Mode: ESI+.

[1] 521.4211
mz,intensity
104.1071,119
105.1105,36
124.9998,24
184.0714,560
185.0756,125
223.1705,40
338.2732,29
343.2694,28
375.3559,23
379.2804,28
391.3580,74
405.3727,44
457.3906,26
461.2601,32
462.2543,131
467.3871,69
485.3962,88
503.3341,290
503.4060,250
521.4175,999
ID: Mass differences fit 3 H2O to 467.3871. By mass alone: 104.1071 C5H14NO+. Possible markers: 104.1071 (choline). Observed at 1.6 min.

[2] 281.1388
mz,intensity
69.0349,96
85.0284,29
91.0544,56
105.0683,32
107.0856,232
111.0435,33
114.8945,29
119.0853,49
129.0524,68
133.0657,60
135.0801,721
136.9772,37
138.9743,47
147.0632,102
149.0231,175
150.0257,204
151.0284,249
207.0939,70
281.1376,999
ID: Mass differences fit C6H10O4 to 135.0801. By mass alone: 119.0853 C9H11+, 107.0856 C8H11+, 91.0544 C7H7+. Observed at 0.5 min.

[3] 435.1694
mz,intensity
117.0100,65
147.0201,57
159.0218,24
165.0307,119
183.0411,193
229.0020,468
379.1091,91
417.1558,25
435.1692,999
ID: C19H33O7P2+; most likely C19H32O7P2 as [M+H]+. No structure assigned. Observed at 2.0 min.
Candidates for C19H32O7P2 [M+H]+, with the chance of each: CC(C)(C)c1ccc(OP2OCC(CO)(COP(O)O)CO2)c(C(C)(C)C)c1 (in silico), p=0.18; other, p=0.82
Peaks: 147.0201 C5H8O3P+; 165.0307 C5H10O4P+; 229.0020 C5H11O6P2+; 379.1091 C15H25O7P2+; 435.1692 precursor

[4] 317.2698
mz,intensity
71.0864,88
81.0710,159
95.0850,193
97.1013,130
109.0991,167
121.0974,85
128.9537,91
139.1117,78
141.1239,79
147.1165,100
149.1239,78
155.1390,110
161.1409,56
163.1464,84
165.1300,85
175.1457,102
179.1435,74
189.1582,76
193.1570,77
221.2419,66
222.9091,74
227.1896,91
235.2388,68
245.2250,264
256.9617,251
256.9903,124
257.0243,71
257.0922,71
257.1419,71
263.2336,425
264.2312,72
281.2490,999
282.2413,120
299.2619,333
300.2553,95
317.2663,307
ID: Best ion formula, uncertain: C18H37O4+. This scan alone may not settle the call. Observed at 2.8 min.

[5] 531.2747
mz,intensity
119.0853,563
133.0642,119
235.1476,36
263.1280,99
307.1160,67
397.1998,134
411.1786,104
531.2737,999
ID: Best ion formula, uncertain: C33H39O6+. Another ion of the same compound would help confirm this. Observed at 2.7 min.
Peaks: 119.0853 C9H11+; 133.0642 C9H9O+; 235.1476 C18H19+; 263.1280 C15H19O4+; 307.1160 C16H19O6+; 397.1998 C24H29O5+; 411.1786 C24H27O6+; 531.2737 precursor

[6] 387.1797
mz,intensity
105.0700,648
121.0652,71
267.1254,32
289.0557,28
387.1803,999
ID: C22H27O6+; most likely C22H26O6 as [M+H]+. No structure assigned. This scan alone may not settle the call. Observed at 0.5 min.
Candidates for C22H26O6 [M+H]+, with the chance of each: Cc1ccc(C2OC3COC(c4ccc(C)cc4)OC3C(C(O)CO)O2)cc1, p=0.41; Cc1ccc(C2OCC(C3OC(c4ccc(C)cc4)OC3C(O)CO)O2)cc1, p=0.04; Cc1ccc(C2OCC(C(O)C(O)C3COC(c4ccc(C)cc4)O3)O2)cc1, p=0.03; other, p=0.52
Peaks: 105.0700 C8H9+; 121.0652 C8H9O+; 387.1803 precursor

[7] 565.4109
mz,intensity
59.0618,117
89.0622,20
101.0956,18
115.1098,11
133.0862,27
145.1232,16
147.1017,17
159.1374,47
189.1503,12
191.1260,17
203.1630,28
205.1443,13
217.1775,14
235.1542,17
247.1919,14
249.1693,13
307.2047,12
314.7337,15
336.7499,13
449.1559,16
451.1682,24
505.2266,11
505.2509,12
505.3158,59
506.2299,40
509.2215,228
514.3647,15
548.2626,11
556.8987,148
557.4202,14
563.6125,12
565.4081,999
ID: By mass alone: 145.1232 C8H17O2+, 133.0862 C6H13O3+. Observed at 0.9 min.

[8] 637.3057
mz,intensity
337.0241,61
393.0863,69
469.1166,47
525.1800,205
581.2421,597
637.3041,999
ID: Best ion formula, uncertain: C33H51O8P2+. Another ion of the same compound would help confirm this. Observed at 2.6 min.
Peaks: 337.0241 C11H15O8P2+; 393.0863 C15H23O8P2+; 469.1166 C21H27O8P2+; 525.1800 C25H35O8P2+; 581.2421 C29H43O8P2+; 637.3041 precursor

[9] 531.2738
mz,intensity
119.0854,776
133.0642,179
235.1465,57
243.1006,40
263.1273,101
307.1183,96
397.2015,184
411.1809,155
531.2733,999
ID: Best ion formula, uncertain: C33H39O6+. Another ion of the same compound would help confirm this. Observed at 2.2 min.
Peaks: 119.0854 C9H11+; 133.0642 C9H9O+; 243.1006 C15H15O3+; 263.1273 C15H19O4+; 307.1183 C16H19O6+; 397.2015 C24H29O5+; 411.1809 C24H27O6+; 531.2733 precursor

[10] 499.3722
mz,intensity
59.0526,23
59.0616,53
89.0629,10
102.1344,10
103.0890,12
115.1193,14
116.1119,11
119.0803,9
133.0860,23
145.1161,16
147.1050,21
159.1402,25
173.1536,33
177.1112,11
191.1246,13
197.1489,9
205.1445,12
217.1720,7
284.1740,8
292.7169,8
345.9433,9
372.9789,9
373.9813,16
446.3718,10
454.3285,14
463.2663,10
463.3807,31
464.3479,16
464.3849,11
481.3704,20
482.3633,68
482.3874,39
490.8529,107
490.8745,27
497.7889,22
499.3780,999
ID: Unknown. Observed at 1.2 min.

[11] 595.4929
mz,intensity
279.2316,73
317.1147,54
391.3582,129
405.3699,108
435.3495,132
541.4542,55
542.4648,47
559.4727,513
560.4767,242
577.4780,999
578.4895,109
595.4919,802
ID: C36H67O6+; most likely C36H66O6 as [M+H]+. No structure assigned. Observed at 2.4 min.
Peaks: 279.2316 C18H31O2+; 391.3582 C26H47O2+; 435.3495 C27H47O4+; 559.4727 C36H63O4+; 578.4895 C36H66O5+•; 595.4919 precursor

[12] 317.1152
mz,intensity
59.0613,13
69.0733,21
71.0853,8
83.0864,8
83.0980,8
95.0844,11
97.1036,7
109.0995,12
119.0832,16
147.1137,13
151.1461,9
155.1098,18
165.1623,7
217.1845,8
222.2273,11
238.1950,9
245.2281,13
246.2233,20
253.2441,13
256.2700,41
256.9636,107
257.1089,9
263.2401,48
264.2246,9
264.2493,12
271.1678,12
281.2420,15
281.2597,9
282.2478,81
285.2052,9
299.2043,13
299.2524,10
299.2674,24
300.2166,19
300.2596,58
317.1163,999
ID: By mass alone: 83.0864 C6H11+, 71.0853 C5H11+, 59.0613 C2H7N2+. Observed at 1.3 min.

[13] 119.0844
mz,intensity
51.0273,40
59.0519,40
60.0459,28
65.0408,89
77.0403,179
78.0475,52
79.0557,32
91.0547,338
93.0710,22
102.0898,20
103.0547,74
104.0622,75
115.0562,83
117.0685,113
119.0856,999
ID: By mass alone: 103.0547 C8H7+, 91.0547 C7H7+. Possible markers: 91.0547 (benzyl or tropylium). Observed at 0.6 min.

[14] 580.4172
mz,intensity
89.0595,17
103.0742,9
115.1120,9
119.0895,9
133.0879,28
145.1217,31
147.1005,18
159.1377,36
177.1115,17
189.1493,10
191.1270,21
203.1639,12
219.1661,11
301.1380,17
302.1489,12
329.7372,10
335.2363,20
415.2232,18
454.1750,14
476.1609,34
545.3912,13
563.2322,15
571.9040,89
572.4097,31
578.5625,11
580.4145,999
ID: By mass alone: 115.1120 C7H15O+, 89.0595 C4H9O2+. Possible markers: 89.0595 (polyethylene glycol unit). Observed at 0.6 min.

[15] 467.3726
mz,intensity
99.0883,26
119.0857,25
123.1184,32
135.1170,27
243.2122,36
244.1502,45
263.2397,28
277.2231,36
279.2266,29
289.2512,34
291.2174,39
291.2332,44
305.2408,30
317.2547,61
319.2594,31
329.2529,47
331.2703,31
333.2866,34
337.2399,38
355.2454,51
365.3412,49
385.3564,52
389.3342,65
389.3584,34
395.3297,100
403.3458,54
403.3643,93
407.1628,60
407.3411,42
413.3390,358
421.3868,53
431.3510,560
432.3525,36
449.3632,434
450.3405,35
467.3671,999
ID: Mass differences fit H2O to 449.3632, 2 H2O to 431.3510, 3 H2O to 413.3390. Observed at 1.2 min.

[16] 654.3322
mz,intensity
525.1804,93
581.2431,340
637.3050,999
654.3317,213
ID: [M+NH4]+ of C33H50O8P2; best candidate, uncertain: CC(C)(C)c1ccc(OP2(=O)OCC3(CO2)COP(=O)(Oc2ccc(C(C)(C)C)cc2C(C)(C)C)OC3)c(C(C)(C)C)c1. Observed at 2.8 min.
Candidates for C33H50O8P2 [M+NH4]+, with the chance of each: CC(C)(C)c1ccc(OP2(=O)OCC3(CO2)COP(=O)(Oc2ccc(C(C)(C)C)cc2C(C)(C)C)OC3)c(C(C)(C)C)c1, p=0.63; other, p=0.37
Peaks: 525.1804 C25H35O8P2+; 581.2431 C29H43O8P2+; 637.3050 C33H51O8P2+; 654.3317 precursor

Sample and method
Method: positive mode QTOF
Run type: pooled QC
Title: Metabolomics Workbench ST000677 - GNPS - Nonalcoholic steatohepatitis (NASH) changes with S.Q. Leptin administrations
Keywords: Metabolomics Workbench, ST000677, MS analysis
